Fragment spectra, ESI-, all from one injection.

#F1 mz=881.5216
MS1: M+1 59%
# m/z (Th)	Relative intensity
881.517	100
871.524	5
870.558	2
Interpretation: Ion formula probably C47H78O13P-. This scan alone may not settle the call. RT = 197 s

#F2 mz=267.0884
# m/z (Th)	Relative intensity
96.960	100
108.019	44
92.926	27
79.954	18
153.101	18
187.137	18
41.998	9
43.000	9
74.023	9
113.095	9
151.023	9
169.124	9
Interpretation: Low-mass fragments fit 74.023 C2H4NO2-. No formula scored well. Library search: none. RT = 198 s

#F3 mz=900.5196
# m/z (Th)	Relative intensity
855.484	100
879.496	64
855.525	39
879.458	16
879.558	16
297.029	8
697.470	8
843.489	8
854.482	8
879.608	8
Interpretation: Tentatively the lipid PS 36:2 (C42H78NO10P, [M+CF3COO]-). This ion alone may not settle the call. RT = 199 s.
Peaks: 854.482 = C42H72F3NO11P- (loss of C2H6O); 855.525 = C43H78F2O12P- (loss of CFN)

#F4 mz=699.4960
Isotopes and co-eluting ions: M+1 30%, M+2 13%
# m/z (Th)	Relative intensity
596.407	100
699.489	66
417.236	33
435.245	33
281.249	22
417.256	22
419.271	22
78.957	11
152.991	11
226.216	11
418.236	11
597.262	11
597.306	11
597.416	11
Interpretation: Ion formula probably C39H72O8P-. Much of the strong signal is not assigned to this ion. RT = 199 s

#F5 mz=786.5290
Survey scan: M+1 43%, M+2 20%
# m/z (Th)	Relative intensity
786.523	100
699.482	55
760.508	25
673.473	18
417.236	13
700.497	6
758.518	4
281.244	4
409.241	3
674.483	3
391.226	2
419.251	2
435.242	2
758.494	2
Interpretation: Composition C42H77NO10P-; not identified further. RT = 200 s

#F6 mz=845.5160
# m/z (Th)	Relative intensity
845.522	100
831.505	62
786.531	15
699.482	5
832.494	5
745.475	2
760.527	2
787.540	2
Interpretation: Tentatively the lipid PI 35:3 (C44H79O13P, [M-H]-). This scan alone may not settle the call. RT = 200 s.
Peaks: 831.505 = C43H76O13P- (loss of CH2); 845.522 = precursor

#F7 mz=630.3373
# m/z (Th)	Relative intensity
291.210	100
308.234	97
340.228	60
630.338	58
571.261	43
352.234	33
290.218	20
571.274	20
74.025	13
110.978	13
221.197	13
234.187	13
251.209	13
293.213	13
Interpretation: Losses from the precursor: C3H9N to 571.261. Low-mass fragments fit 74.025 C2H4NO2-. No formula scored well. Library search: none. The spectrum may be mixed. RT = 201 s

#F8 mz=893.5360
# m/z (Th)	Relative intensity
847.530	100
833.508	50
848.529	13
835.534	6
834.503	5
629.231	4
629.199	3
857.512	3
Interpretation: Losses from the precursor: CH2O2 to 847.530, C2H4O2 to 833.508. No formula scored well. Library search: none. The spectrum may be mixed. RT = 201 s

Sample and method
Source: Homo sapiens
Instrument: ABI Sciex 6600 TripleTOF
Genotype: circLARP2 knockout
Strain: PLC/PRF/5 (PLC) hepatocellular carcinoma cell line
Material: Cultured cells
This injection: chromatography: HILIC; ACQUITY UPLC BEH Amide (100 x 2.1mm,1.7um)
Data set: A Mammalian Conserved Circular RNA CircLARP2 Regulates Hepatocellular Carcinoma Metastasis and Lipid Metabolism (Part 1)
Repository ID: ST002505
